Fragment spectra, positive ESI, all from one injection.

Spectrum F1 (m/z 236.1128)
**Strong [15-100%]** 159.065 [C7H11O4+ (C2H7NO2 lost)]	219.048
**Weak [0-15%]** 208.170	208.134	218.200	180.110	141.088	117.055 [C5H9O3+]	61.974	69.994	64.941	164.182	51.019
-> [M+NH4]+ of C9H14O6; best candidate, uncertain: triacetin, CC(=O)OCC(COC(C)=O)OC(C)=O. This scan alone may not settle the call. (p = 0.68). RT 17.8 min.
Candidates for C9H14O6 [M+NH4]+, with the chance of each: triacetin, CC(=O)OCC(COC(C)=O)OC(C)=O, p=68%; 1,1-diacetyloxypropan-2-yl acetate, CC(=O)OC(C)C(OC(C)=O)OC(C)=O, p=12%; something else, p=20%

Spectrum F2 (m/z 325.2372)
**Strong [15-100%]** 275.201 [C18H27O2+ (CH6O2 lost)]	125.096 [C8H13O+]	289.180	307.190	121.101	109.101 [C8H13+]	203.128 [C10H19O4+]	289.216 [C19H29O2+ (2 H2O lost)]	325.236 [precursor]	95.086 [C7H11+]	107.086 [C8H11+]	123.117 [C9H15+]	105.070 [C8H9+]	81.070 [C6H9+]	133.101 [C10H13+]	307.226	218.266	147.117 [C11H15+]	271.169	163.112 [C11H15O+]	161.133 [C12H17+]	137.096 [C9H13O+]	97.101 [C7H13+]	218.277	257.191 [C18H25O+ (CH8O3 lost)]	149.096 [C10H13O+]	93.070 [C7H9+]	97.065 [C6H9O+]
-> Ion C19H33O4+, likely [M+H]+ of C19H32O4; structure open. (p = 0.81). RT 17.9 min.

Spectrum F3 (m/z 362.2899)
**Strong [15-100%]** 173.117 [C9H17O3+]	277.216 [C18H29O2+ (CH11NO3 lost)]	195.138 [C12H19O2+]	187.133 [C10H19O3+]	203.128 [C10H19O4+]	149.132 [C11H17+]	125.096 [C8H13O+]	227.164	109.101 [C8H13+]	309.243 [C19H33O3+ (2 H2O + NH3 lost)]	99.080 [C6H11O+]	97.101 [C7H13+]	291.232 [C19H31O2+ (H9NO3 lost)]	213.149	107.085 [C8H11+]	155.107 [C9H15O2+]
**Weak [0-15%]** 151.112 [C10H15O+]	177.127 [C12H17O+]	81.070 [C6H9+]	95.086 [C7H11+]	67.054 [C5H7+]	135.117 [C10H15+]	159.117 [C12H15+]	161.133 [C12H17+]	259.205 [C18H27O+]	83.085 [C6H11+]	121.101	93.070 [C7H9+]
-> Ion C19H40NO5+, likely [M+NH4]+ of C19H36O5; structure open. (p = 0.96). RT 17.9 min.

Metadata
Source given for the study: environmental samples
Study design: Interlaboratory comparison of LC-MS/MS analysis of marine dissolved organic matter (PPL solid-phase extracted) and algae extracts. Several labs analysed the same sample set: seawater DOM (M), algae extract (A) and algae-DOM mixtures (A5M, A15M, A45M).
Material: algae extract
Extract: PPL solid-phase extraction
Method: laboratory 24
Title: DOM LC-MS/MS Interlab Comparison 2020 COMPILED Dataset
